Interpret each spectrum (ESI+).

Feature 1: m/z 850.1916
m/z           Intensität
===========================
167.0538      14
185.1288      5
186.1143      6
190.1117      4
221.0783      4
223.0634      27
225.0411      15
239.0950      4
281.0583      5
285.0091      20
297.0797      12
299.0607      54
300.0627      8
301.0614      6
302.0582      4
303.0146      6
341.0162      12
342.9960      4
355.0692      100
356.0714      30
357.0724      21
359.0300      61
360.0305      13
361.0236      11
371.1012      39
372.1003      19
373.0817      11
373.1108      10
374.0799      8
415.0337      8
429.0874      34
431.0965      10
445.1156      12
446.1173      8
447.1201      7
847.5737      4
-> Likely siloxane background ion. Retention time: 13.4 min.

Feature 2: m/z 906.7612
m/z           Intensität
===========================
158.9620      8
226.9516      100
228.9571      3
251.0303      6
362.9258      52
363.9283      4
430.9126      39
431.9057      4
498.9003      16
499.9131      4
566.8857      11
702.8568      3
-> Likely salt cluster ion: C12H11O22ClF3Na10K2+. Retention time: 20.3 min.

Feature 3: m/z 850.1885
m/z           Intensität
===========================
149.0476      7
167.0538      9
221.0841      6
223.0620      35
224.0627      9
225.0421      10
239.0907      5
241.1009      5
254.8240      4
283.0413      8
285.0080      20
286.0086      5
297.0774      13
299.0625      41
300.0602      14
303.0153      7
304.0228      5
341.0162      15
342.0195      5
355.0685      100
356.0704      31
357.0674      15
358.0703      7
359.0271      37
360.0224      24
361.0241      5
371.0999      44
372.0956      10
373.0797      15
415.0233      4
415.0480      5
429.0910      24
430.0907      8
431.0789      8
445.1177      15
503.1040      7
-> Likely siloxane background ion. Retention time: 14.0 min.

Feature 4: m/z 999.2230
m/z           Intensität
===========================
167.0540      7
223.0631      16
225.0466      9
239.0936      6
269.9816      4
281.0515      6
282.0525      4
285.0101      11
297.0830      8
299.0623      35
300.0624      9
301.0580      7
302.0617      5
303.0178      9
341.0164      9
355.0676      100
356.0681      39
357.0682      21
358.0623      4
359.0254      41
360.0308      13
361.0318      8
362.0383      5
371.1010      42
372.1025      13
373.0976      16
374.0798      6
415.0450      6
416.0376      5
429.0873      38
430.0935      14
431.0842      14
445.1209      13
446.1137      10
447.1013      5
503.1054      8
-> Likely siloxane background ion. Retention time: 13.5 min.

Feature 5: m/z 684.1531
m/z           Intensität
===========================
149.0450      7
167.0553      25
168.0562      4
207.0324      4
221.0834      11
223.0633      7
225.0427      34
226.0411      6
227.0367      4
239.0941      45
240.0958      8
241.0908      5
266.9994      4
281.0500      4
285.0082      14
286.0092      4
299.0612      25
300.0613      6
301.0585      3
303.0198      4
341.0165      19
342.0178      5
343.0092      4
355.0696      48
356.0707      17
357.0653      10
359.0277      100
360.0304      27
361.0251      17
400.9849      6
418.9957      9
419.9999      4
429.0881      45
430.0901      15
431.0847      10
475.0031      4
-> Likely siloxane background ion. Retention time: 13.7 min.

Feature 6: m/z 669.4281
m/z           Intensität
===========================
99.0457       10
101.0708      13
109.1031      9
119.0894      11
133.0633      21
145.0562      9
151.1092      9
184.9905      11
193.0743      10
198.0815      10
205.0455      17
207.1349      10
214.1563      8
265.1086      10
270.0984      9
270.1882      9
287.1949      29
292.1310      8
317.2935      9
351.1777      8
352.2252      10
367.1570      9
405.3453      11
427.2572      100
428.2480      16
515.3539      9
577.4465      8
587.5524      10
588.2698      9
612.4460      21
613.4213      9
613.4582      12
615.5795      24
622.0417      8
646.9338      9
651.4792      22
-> Low-mass fragments fit 101.0708 C4H9N2O+, 99.0457 C5H7O2+. No confident formula. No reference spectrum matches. Retention time: 13.8 min.

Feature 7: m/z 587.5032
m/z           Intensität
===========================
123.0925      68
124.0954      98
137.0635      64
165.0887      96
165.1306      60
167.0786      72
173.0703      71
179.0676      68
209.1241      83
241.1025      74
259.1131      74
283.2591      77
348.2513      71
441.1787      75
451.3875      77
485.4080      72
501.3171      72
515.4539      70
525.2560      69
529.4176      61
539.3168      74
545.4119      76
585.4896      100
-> Tentative composition C38H67O4+. A better scan would help confirm this. Retention time: 13.8 min.

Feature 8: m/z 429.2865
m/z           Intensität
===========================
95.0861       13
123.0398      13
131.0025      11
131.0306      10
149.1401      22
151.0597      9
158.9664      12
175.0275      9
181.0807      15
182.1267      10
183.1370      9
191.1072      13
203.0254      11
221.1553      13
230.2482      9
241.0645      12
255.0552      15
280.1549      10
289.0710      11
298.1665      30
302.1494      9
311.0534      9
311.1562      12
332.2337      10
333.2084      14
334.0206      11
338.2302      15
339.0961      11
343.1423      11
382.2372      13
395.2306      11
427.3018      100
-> Low-mass fragments fit 149.1401 C5H17N4O+, 95.0861 C7H11+. No confident formula. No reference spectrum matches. Retention time: 20.1 min.

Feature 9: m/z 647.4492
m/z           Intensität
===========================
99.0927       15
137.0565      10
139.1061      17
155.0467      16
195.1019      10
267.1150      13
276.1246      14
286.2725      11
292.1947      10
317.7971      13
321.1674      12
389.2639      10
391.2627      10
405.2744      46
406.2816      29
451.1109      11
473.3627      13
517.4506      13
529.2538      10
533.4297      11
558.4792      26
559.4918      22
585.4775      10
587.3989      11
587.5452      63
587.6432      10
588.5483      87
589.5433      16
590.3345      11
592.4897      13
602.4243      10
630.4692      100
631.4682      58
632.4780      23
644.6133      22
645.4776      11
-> Neutral losses: CH3NO to 602.4243. Low-mass fragments fit 99.0927 C5H11N2+. No confident formula. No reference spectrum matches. Retention time: 13.7 min.

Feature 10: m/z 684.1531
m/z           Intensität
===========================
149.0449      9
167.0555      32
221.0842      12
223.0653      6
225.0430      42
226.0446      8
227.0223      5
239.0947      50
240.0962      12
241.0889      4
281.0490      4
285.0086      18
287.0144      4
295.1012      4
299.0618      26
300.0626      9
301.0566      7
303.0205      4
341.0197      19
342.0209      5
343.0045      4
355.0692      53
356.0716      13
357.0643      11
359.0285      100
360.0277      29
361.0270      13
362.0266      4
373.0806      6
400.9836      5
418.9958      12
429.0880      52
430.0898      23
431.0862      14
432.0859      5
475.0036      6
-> Likely siloxane background ion. Retention time: 13.7 min.

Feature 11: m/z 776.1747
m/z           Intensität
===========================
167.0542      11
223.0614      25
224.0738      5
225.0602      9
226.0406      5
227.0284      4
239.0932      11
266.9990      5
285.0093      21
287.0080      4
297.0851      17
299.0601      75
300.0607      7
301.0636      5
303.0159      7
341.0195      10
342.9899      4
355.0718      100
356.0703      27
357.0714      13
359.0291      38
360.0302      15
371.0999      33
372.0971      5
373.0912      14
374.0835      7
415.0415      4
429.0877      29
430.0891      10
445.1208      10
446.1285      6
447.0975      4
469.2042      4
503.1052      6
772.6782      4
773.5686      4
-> Likely siloxane background ion. Retention time: 12.7 min.

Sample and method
Organism listed for the study: Colostethus panamansis
Mass spectrometer: maXis
Sample metadata: medium: R2A broth; extract: ethyl acetate; setting: dorsal skin
Study: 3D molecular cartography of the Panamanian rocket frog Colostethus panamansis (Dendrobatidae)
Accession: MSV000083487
